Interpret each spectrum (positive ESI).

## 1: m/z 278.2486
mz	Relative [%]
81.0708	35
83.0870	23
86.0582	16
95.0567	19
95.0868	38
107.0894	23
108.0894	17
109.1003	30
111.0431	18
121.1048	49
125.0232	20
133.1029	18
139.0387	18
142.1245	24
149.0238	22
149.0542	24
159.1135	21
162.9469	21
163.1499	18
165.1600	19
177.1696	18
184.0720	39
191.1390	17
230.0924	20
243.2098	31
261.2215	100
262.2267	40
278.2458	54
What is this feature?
Fragments with one fitting formula: 81.0708 C6H9+. No formula scored well. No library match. Eluted at 9.2 min.

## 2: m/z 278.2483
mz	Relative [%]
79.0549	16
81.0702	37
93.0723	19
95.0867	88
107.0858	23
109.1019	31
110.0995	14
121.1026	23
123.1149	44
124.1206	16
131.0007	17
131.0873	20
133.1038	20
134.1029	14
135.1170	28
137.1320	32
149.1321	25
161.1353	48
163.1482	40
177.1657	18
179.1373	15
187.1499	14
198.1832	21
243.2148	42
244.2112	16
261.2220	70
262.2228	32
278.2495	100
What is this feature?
Ion formula C18H32NO+; adduct and structure open. A better scan would help confirm this. Eluted at 9.3 min.

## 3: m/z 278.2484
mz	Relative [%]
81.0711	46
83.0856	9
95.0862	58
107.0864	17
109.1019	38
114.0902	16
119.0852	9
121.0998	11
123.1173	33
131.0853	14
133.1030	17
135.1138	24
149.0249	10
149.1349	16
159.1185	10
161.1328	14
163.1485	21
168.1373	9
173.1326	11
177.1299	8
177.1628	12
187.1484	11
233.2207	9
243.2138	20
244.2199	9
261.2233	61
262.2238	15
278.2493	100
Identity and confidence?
Ion formula C18H32NO+; adduct and structure open. A better scan would help confirm this. Eluted at 9.3 min.
Peak formulas, by exact mass: 81.0711 C6H9+ | 83.0856 C6H11+ | 95.0862 C7H11+ | 107.0864 C8H11+ | 109.1019 C8H13+ | 119.0852 C9H11+ | 123.1173 C9H15+ | 131.0853 C10H11+ | 161.1328 C12H17+ | 163.1485 C12H19+ | 261.2233 C18H29O+ | 278.2493 precursor

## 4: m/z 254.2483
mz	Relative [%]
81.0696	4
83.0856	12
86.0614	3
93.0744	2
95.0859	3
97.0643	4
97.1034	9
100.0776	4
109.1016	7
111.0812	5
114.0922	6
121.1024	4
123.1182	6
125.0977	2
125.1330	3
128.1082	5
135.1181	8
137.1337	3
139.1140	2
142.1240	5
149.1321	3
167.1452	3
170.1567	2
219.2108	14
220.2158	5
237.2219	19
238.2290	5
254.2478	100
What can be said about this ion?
Ion C16H32NO+, likely [M+H]+ of C16H31NO; structure open. Eluted at 9.3 min.
Peak formulas, by exact mass: 81.0696 C6H9+ | 83.0856 C6H11+ | 86.0614 C4H8NO+ | 95.0859 C7H11+ | 97.0643 C6H9O+ | 109.1016 C8H13+ | 111.0812 C7H11O+ | 114.0922 C6H12NO+ | 121.1024 C9H13+ | 123.1182 C9H15+ | 125.0977 C8H13O+ | 125.1330 C9H17+ | 128.1082 C7H14NO+ | 135.1181 C10H15+ | 137.1337 C10H17+ | 142.1240 C8H16NO+ | 219.2108 C16H27+ | 237.2219 C16H29O+ | 254.2478 precursor

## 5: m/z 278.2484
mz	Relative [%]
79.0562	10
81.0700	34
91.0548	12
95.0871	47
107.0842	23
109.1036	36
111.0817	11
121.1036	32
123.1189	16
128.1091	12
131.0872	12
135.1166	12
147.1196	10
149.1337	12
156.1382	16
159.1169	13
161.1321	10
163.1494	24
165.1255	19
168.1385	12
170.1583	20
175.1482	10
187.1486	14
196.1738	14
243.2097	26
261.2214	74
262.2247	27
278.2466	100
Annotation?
Fragments with one fitting formula: 163.1494 C12H19+, 149.1337 C11H17+, 111.0817 C7H11O+, 91.0548 C7H7+, 81.0700 C6H9+. Commonly read as 91.0548 (benzyl or tropylium), though other structures fit. No formula scored well. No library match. Eluted at 9.3 min.

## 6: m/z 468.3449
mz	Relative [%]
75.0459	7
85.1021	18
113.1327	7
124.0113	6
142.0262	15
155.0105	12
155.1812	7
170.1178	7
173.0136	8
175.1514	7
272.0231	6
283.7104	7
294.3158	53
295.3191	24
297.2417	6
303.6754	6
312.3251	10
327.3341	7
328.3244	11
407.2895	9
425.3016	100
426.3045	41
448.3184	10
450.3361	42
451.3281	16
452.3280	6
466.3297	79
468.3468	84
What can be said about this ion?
Ion formula C23H51NO6P+; adduct and structure open. A better scan would help confirm this. Eluted at 9.3 min.

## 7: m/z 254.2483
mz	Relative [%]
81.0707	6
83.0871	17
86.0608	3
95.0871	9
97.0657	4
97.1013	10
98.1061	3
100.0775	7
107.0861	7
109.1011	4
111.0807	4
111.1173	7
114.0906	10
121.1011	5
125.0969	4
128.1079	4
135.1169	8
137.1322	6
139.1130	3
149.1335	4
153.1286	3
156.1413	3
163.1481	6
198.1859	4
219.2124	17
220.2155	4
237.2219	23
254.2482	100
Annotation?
Likely the lipid FA 16:1 amide (C16H31NO, [M+H]+). Eluted at 9.3 min.
Peak formulas, by exact mass: 81.0707 C6H9+ | 86.0608 C4H8NO+ | 97.0657 C6H9O+ | 97.1013 C7H13+ | 107.0861 C8H11+ | 109.1011 C8H13+ | 111.0807 C7H11O+ | 111.1173 C8H15+ | 121.1011 C9H13+ | 125.0969 C8H13O+ | 128.1079 C7H14NO+ | 135.1169 C10H15+ | 139.1130 C9H15O+ | 153.1286 C10H17O+ | 198.1859 C12H24NO+ | 219.2124 C16H27+ | 237.2219 C16H29O+ | 254.2482 precursor

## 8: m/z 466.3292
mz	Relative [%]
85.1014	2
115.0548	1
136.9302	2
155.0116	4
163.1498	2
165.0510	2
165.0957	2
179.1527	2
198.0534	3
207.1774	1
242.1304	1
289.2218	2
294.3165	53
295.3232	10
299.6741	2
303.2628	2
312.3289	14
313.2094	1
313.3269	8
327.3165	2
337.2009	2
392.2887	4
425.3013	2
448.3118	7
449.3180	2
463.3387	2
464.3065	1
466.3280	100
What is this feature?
Tentative formulas, best first: C23H49NO6P+ 0.49. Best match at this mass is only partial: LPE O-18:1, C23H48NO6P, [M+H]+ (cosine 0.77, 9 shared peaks). Eluted at 9.3 min.

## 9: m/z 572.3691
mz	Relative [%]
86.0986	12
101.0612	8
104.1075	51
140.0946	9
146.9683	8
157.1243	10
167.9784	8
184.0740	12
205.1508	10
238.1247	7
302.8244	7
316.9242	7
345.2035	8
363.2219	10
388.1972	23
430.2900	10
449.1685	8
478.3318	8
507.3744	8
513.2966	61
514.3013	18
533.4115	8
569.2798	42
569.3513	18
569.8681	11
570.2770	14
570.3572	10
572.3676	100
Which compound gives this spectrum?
Mass differences fit C3H9N to 513.2966. Fragments with one fitting formula: 104.1075 C5H14NO+. Commonly read as 104.1075 (choline), though other structures fit. No formula scored well. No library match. Eluted at 9.4 min.

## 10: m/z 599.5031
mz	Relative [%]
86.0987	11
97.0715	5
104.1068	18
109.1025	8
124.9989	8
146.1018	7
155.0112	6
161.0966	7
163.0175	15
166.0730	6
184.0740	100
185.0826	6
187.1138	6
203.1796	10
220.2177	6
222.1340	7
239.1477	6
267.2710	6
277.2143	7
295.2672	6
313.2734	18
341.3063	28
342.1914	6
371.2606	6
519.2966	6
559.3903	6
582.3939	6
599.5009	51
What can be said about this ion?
Fragments with one fitting formula: 109.1025 C8H13+, 104.1068 C5H14NO+. Commonly read as 104.1068 (choline), though other structures fit. No formula scored well. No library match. Eluted at 9.4 min.

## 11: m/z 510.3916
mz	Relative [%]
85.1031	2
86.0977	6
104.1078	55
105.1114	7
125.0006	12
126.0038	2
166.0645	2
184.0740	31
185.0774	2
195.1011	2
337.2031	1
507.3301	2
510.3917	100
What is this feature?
Likely the lipid LPC O-18:0 (C26H56NO6P, [M+H]+). Eluted at 9.4 min.
Peak formulas, by exact mass: 86.0977 C5H12N+ | 104.1078 C5H14NO+ | 125.0006 C2H6O4P+ | 184.0740 C5H15NO4P+ | 510.3917 precursor

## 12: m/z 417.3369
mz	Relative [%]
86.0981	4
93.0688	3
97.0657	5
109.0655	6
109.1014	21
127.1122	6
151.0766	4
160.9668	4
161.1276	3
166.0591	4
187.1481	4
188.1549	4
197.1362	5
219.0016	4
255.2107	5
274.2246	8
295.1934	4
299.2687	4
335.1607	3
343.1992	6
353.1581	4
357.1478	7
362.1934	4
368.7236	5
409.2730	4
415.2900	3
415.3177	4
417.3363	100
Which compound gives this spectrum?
Fragments with one fitting formula: 151.0766 C9H11O2+, 127.1122 C8H15O+, 109.1014 C8H13+, 109.0655 C7H9O+, 97.0657 C6H9O+. No formula scored well. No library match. Eluted at 9.4 min.

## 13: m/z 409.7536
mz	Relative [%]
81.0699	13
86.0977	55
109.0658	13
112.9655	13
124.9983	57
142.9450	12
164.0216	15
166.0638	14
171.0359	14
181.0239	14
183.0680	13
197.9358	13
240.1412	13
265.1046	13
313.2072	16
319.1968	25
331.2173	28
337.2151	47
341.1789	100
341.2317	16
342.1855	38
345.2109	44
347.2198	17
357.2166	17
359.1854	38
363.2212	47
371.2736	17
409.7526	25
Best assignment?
Fragments with one fitting formula: 109.0658 C7H9O+, 81.0699 C6H9+. No formula scored well. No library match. Eluted at 9.4 min.

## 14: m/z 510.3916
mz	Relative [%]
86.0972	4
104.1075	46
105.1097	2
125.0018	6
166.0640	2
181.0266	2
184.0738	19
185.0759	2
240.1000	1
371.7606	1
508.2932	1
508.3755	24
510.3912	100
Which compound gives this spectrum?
Fragments with one fitting formula: 104.1075 C5H14NO+, 86.0972 C5H12N+. Commonly read as 104.1075 (choline), though other structures fit. No formula scored well. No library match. Eluted at 9.4 min.

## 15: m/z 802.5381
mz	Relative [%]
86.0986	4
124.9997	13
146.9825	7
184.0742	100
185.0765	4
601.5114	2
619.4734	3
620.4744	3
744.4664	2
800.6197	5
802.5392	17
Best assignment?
Best ion formula, uncertain: C44H78NNaO8P+. Likely class: Glycerophospholipids. Eluted at 9.5 min.
Peak formulas, by exact mass: 146.9825 C2H5NaO4P+ | 802.5392 precursor

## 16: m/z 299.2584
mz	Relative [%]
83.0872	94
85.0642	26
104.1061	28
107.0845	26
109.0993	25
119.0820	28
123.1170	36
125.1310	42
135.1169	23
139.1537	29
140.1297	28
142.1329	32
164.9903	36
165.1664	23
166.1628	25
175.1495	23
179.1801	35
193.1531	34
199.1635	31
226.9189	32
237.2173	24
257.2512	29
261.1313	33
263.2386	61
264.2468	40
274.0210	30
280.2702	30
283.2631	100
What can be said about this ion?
Ion formula C18H35O3+; adduct and structure open. Some main peaks are unassigned, so the spectrum may be mixed. Eluted at 9.6 min.

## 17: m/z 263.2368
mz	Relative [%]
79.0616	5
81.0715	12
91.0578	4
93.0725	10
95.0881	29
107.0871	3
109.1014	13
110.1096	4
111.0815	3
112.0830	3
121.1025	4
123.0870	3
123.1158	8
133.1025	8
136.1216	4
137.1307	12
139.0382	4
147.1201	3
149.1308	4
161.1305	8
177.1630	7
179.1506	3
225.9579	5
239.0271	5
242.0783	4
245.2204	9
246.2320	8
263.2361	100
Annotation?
Fragments with one fitting formula: 133.1025 C10H13+, 121.1025 C9H13+, 111.0815 C7H11O+, 109.1014 C8H13+. No formula scored well. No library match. Eluted at 9.6 min.

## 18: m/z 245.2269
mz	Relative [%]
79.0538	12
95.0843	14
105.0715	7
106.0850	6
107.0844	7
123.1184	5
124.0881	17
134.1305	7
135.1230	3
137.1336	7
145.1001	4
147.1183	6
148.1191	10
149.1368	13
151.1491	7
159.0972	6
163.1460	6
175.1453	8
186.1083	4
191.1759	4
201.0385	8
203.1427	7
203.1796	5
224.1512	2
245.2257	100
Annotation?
Fragments with one fitting formula: 151.1491 C11H19+, 147.1183 C11H15+, 137.1336 C10H17+. No formula scored well. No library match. Eluted at 9.6 min.

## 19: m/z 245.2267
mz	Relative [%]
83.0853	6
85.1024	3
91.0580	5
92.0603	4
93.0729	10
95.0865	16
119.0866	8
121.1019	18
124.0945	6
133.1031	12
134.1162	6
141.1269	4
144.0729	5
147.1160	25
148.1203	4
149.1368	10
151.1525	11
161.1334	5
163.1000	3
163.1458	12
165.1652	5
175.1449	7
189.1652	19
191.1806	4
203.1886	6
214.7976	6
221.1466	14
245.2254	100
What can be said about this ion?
Mass differences fit C4H8 to 189.1652. Fragments with one fitting formula: 165.1652 C12H21+, 161.1334 C12H17+, 121.1019 C9H13+, 119.0866 C9H11+, 95.0865 C7H11+, 83.0853 C6H11+. No formula scored well. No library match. Eluted at 9.6 min.

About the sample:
Species: Mus musculus
MS platform: maXis 4G
Extract: methanol
Setting: specific-pathogen-free
Dose: undiluted
Material: peripheral blood plasma
Title: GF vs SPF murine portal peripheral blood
